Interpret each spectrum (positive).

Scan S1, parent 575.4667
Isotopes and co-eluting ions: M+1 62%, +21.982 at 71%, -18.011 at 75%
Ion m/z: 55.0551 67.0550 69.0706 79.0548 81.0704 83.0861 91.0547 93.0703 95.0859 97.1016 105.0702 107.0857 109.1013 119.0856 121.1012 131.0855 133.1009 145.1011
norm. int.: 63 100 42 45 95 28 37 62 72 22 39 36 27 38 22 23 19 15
Ion formula probably C36H63O5+. Confidence 0.88. Retention time: 13.7 min. Collision energy 55.
Assigned peaks: 55.0551 C4H7+ | 67.0550 C5H7+ | 69.0706 C5H9+ | 79.0548 C6H7+ | 81.0704 C6H9+ | 83.0861 C6H11+ | 91.0547 C7H7+ | 93.0703 C7H9+ | 95.0859 C7H11+ | 97.1016 C7H13+ | 105.0702 C8H9+ | 107.0857 C8H11+ | 109.1013 C8H13+ | 119.0856 C9H11+ | 121.1012 C9H13+ | 131.0855 C10H11+ | 133.1009 C10H13+ | 145.1011 C11H13+

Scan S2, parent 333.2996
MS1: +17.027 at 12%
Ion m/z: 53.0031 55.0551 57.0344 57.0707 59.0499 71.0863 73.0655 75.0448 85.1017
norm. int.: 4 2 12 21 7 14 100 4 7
Tentatively 1-(2-hydroxyethoxy)-3-tetradecoxypropan-2-ol, CCCCCCCCCCCCCCOCC(O)COCCO or a related isomer (C19H40O4, [M+H]+). Confidence 0.51. Retention time: 13.8 min. Collision energy 55.
Assigned peaks: 57.0344 C3H5O+ | 57.0707 C4H9+ | 59.0499 C3H7O+ | 71.0863 C5H11+ | 73.0655 C4H9O+ | 85.1017 C6H13+

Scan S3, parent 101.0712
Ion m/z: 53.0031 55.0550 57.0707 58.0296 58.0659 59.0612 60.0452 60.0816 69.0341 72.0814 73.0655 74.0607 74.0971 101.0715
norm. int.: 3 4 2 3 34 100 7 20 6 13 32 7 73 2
Ion formula probably C4H9N2O+. The call may need more than this one scan. The spectrum may be mixed. Retention time: 13.9 min. Collision energy 55.

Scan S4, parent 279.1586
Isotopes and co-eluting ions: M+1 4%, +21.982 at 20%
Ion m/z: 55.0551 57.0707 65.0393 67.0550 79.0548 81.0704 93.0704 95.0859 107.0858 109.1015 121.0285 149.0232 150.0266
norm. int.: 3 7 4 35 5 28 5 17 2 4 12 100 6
Tentatively Dibutyl phthalate, CCCCOC(=O)c1ccccc1C(=O)OCCCC or a related isomer (C16H22O4, [M+H]+). Class: Benzene and substituted derivatives. Confidence 0.65. Retention time: 13.9 min. Collision energy 55.
Candidates for C16H22O4 [M+H]+, with the chance of each: Dibutyl phthalate, CCCCOC(=O)c1ccccc1C(=O)OCCCC: 0.65 | Diisobutyl phthalate, CC(C)COC(=O)c1ccccc1C(=O)OCC(C)C: 0.08 | other: 0.27
Assigned peaks: 57.0707 C4H9+ | 65.0393 C5H5+ | 67.0550 C5H7+ | 79.0548 C6H7+ | 81.0704 C6H9+ | 93.0704 C7H9+ | 95.0859 C7H11+ | 109.1015 C8H13+ | 121.0285 C7H5O2+ | 149.0232 C8H5O3+

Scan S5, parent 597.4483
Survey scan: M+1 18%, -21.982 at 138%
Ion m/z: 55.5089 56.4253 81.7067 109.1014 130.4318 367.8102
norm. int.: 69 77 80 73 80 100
Ion formula probably C36H62NaO5+. Another ion of the same compound would help confirm this. Some main peaks are unassigned, so the spectrum may be mixed. Retention time: 14.0 min. Collision energy 55.

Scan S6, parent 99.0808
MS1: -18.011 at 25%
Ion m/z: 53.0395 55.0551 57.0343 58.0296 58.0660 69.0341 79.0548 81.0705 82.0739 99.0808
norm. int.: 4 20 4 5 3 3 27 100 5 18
C6H11O+; most likely C6H10O as [M+H]+. No structure assigned. Confidence 0.78. Retention time: 14.1 min. Collision energy 55.
Candidates for C6H10O [M+H]+, with the chance of each: Cyclohexanone, O=C1CCCCC1: 0.25 | 3-methylcyclopentanone, CC1CCC(=O)C1: 0.08 | 4-hexen-3-one, CC=CC(=O)CC: 0.07 | other: 0.60
Assigned peaks: 55.0551 C4H7+ loss of C2H4O | 57.0343 C3H5O+ loss of C3H6 | 81.0705 C6H9+ loss of H2O | 99.0808 C6H11O+ (precursor)

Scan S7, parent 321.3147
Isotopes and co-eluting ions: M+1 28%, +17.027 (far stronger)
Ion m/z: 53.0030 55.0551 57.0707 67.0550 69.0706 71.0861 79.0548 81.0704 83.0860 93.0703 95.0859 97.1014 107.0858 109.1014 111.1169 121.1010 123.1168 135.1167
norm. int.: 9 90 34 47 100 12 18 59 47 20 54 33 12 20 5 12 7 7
C22H41O+; most likely C22H42O2 as [M+H-H2O]+. No structure assigned. Class: Fatty Acyls. Confidence 0.85. Retention time: 14.2 min. Collision energy 55.
Assigned peaks: 53.0030 C3HO+ | 55.0551 C4H7+ | 57.0707 C4H9+ | 67.0550 C5H7+ | 69.0706 C5H9+ | 71.0861 C5H11+ | 79.0548 C6H7+ | 81.0704 C6H9+ | 83.0860 C6H11+ | 93.0703 C7H9+ | 95.0859 C7H11+ | 97.1014 C7H13+ | 107.0858 C8H11+ | 109.1014 C8H13+ | 111.1169 C8H15+ | 121.1010 C9H13+ | 123.1168 C9H15+ | 135.1167 C10H15+

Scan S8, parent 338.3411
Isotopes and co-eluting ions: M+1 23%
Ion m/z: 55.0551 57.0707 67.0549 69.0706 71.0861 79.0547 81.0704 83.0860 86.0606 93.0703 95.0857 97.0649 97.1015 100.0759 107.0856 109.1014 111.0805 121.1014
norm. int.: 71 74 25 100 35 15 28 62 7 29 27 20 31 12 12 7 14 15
Tentatively the lipid FA 22:1 amide (C22H43NO, [M+H]+). Confidence 0.55. Retention time: 14.3 min. Collision energy 55.
Assigned peaks: 55.0551 C4H7+ | 57.0707 C4H9+ | 67.0549 C5H7+ | 69.0706 C5H9+ | 71.0861 C5H11+ | 79.0547 C6H7+ | 81.0704 C6H9+ | 83.0860 C6H11+ | 86.0606 C4H8NO+ | 93.0703 C7H9+ | 95.0857 C7H11+ | 97.0649 C6H9O+ | 97.1015 C7H13+ | 100.0759 C5H10NO+ | 107.0856 C8H11+ | 109.1014 C8H13+ | 111.0805 C7H11O+ | 121.1014 C9H13+

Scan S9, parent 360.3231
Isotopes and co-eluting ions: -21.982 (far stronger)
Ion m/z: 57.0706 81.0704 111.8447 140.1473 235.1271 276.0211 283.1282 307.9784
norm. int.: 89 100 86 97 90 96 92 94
Composition C22H43NNaO+; not identified further. Another ion of the same compound would help confirm this. Retention time: 14.3 min. Collision energy 55.

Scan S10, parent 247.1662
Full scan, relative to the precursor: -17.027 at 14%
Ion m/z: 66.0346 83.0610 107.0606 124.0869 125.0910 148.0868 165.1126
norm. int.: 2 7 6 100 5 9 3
Ion formula probably C12H19N6+. Confidence 0.74. Retention time: 14.3 min. Collision energy 55.
Assigned peaks: 83.0610 C4H7N2+ | 107.0606 C6H7N2+ | 124.0869 C6H10N3+ | 148.0868 C8H10N3+ loss of C4H9N3

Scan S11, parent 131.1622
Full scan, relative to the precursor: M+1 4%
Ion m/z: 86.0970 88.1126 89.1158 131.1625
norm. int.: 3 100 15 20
Composition C8H20N+; not identified further. Class: Organonitrogen compounds. The selected precursor is its M+1 isotope peak. Confidence 0.98. Retention time: 14.5 min. Collision energy 55.

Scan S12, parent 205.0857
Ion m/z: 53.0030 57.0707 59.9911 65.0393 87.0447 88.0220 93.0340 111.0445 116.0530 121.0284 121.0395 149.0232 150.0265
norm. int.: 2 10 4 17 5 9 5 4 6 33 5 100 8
[M+H-H2O]+ of C12H14O4; probably Monobutyl phthalate, CCCCOC(=O)c1ccccc1C(=O)O or a near isomer. Class: Benzene and substituted derivatives. Confidence 0.87. Retention time: 14.5 min. Collision energy 55.
Candidates for C12H14O4 [M+H-H2O]+, with the chance of each: Monobutyl phthalate, CCCCOC(=O)c1ccccc1C(=O)O: 0.45 | other: 0.55
Assigned peaks: 57.0707 C4H9+ | 65.0393 C5H5+ | 87.0447 C4H7O2+ | 93.0340 C6H5O+ | 111.0445 C6H7O2+ loss of C6H6O | 121.0284 C7H5O2+ loss of C5H8O | 149.0232 C8H5O3+ loss of C4H8

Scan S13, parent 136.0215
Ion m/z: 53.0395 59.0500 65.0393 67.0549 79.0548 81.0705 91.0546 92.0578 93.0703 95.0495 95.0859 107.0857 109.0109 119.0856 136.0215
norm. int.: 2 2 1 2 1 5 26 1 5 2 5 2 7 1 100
Ion formula probably C7H6NS+. Retention time: 14.6 min. Collision energy 55.

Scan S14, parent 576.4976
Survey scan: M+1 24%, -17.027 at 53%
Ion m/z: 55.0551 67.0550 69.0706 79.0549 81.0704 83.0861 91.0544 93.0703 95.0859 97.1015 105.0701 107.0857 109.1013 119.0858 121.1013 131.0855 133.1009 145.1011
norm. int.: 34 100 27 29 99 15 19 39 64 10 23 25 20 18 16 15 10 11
Tentatively the lipid FA 36:5;O2 (C36H62O4, [M+NH4]+). Confidence 0.59. Retention time: 14.7 min. Collision energy 55.
Assigned peaks: 55.0551 C4H7+ | 67.0550 C5H7+ | 69.0706 C5H9+ | 79.0549 C6H7+ | 81.0704 C6H9+ | 83.0861 C6H11+ | 91.0544 C7H7+ | 93.0703 C7H9+ | 95.0859 C7H11+ | 97.1015 C7H13+ | 105.0701 C8H9+ | 107.0857 C8H11+ | 109.1013 C8H13+ | 119.0858 C9H11+ | 121.1013 C9H13+ | 131.0855 C10H11+ | 133.1009 C10H13+ | 145.1011 C11H13+

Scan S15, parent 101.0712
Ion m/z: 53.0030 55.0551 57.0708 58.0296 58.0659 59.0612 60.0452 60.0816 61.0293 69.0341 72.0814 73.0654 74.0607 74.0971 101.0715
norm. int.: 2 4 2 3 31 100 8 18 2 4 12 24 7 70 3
Mass differences fit C2H2O to 59.0612, HNCO to 58.0659. Formula: undetermined. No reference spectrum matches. Retention time: 14.7 min. Collision energy 55.

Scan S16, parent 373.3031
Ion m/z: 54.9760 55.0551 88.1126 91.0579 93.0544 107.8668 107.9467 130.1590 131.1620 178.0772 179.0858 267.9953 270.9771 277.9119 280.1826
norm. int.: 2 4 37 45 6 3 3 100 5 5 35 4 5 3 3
Fragments with one fitting formula: 130.1590 C8H20N+, 93.0544 C3H9O3+, 88.1126 C5H14N+. Formula: undetermined. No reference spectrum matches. Retention time: 14.7 min. Collision energy 55.

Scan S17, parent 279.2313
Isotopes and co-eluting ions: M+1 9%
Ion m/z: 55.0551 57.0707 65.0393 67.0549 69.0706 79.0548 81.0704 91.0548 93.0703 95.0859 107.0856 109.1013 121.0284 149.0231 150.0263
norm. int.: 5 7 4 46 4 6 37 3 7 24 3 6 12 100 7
Composition C18H31O2+; not identified further. Retention time: 14.8 min. Collision energy 55.

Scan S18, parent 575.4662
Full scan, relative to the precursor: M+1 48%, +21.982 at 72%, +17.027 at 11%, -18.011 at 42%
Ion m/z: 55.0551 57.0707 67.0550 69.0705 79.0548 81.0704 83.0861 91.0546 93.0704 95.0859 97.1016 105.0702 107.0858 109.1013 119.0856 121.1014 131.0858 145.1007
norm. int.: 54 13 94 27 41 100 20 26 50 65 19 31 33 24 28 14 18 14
Ion formula probably C36H63O5+. Confidence 0.88. Retention time: 14.8 min. Collision energy 55.
Assigned peaks: 55.0551 C4H7+ | 57.0707 C4H9+ | 67.0550 C5H7+ | 69.0705 C5H9+ | 79.0548 C6H7+ | 81.0704 C6H9+ | 83.0861 C6H11+ | 91.0546 C7H7+ | 93.0704 C7H9+ | 95.0859 C7H11+ | 97.1016 C7H13+ | 105.0702 C8H9+ | 107.0858 C8H11+ | 109.1013 C8H13+ | 119.0856 C9H11+ | 121.1014 C9H13+ | 131.0858 C10H11+ | 145.1007 C11H13+

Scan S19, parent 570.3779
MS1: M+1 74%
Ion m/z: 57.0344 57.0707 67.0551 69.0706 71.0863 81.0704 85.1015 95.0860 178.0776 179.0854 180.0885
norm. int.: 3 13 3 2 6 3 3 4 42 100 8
C34H52NO6+; most likely C34H48O6 as [M+NH4]+. No structure assigned. Confidence 0.76. Retention time: 14.9 min. Collision energy 55.
Assigned peaks: 57.0707 C4H9+ | 71.0863 C5H11+ | 178.0776 C14H10+• | 179.0854 C14H11+

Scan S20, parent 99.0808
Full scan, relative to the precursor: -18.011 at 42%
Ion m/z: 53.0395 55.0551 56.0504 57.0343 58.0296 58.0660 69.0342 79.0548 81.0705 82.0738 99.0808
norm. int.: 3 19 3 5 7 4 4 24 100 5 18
C6H11O+; most likely C6H10O as [M+H]+. No structure assigned. Confidence 0.77. Retention time: 14.9 min. Collision energy 55.
Candidates for C6H10O [M+H]+, with the chance of each: Cyclohexanone, O=C1CCCCC1: 0.25 | 3-methylcyclopentanone, CC1CCC(=O)C1: 0.08 | 4-hexen-3-one, CC=CC(=O)CC: 0.07 | other: 0.60
Assigned peaks: 55.0551 C4H7+ loss of C2H4O | 57.0343 C3H5O+ loss of C3H6 | 69.0342 C4H5O+ loss of C2H6 | 81.0705 C6H9+ loss of H2O | 99.0808 C6H11O+ (precursor)

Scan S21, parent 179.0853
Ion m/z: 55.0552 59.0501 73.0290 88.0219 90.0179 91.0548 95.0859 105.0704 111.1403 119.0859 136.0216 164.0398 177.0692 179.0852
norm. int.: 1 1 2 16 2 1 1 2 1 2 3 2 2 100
Ion formula probably C14H11+. Possibly formed in the source. Retention time: 14.9 min. Collision energy 55.

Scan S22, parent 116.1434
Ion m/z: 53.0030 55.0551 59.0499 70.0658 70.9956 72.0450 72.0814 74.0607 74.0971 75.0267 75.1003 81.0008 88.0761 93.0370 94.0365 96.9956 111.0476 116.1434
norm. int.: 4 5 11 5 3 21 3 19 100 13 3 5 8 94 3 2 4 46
C7H18N+; most likely C7H17N as [M+H]+. No structure assigned. The spectrum may be mixed. Retention time: 15.2 min. Collision energy 55.

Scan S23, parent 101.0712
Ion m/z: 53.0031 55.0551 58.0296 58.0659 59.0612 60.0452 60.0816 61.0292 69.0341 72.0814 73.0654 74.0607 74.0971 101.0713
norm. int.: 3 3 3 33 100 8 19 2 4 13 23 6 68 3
Ion formula probably C4H9N2O+. The call may need more than this one scan. Confidence 0.74. Retention time: 15.2 min. Collision energy 55.
Candidates for C4H8N2O [M+H]+, with the chance of each: N-(1-aminoethylidene)acetamide, CC(=O)N=C(C)N: 0.13 | N-(methyliminomethyl)acetamide, CN=CNC(C)=O: 0.03 | other: 0.84
Assigned peaks: 58.0659 C3H8N+ loss of HNCO | 59.0612 C2H7N2+ loss of C2H2O | 60.0452 C2H6NO+ loss of C2H3N | 74.0607 C3H8NO+ loss of HCN | 101.0713 C4H9N2O+ (precursor)

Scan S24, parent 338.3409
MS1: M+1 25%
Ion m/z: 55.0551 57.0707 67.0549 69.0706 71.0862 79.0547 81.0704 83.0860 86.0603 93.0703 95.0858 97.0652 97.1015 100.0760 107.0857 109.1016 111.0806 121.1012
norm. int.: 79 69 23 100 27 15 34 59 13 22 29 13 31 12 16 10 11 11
Tentatively the lipid FA 22:1 amide (C22H43NO, [M+H]+). Confidence 0.50. Retention time: 15.2 min. Collision energy 55.
Assigned peaks: 55.0551 C4H7+ | 57.0707 C4H9+ | 67.0549 C5H7+ | 69.0706 C5H9+ | 71.0862 C5H11+ | 79.0547 C6H7+ | 81.0704 C6H9+ | 83.0860 C6H11+ | 86.0603 C4H8NO+ | 93.0703 C7H9+ | 95.0858 C7H11+ | 97.0652 C6H9O+ | 97.1015 C7H13+ | 100.0760 C5H10NO+ | 107.0857 C8H11+ | 109.1016 C8H13+ | 111.0806 C7H11O+ | 121.1012 C9H13+

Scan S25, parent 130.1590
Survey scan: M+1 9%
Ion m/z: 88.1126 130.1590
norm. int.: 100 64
Composition C8H20N+; not identified further. Class: Organonitrogen compounds. Confidence 1.00. Retention time: 15.3 min. Collision energy 55.
Assigned peaks: 88.1126 C5H14N+ loss of C3H6 | 130.1590 C8H20N+ (precursor)

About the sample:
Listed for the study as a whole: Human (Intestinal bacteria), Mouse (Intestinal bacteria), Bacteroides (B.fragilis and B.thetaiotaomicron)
MS platform: Thermo Q-Exactive HF
Method: Fmoc-derivatization-LC-HRMS
Material: culture medium supernatant
Treatment: 13C-labelled inulin tracer
Time: 24 h
Dataset: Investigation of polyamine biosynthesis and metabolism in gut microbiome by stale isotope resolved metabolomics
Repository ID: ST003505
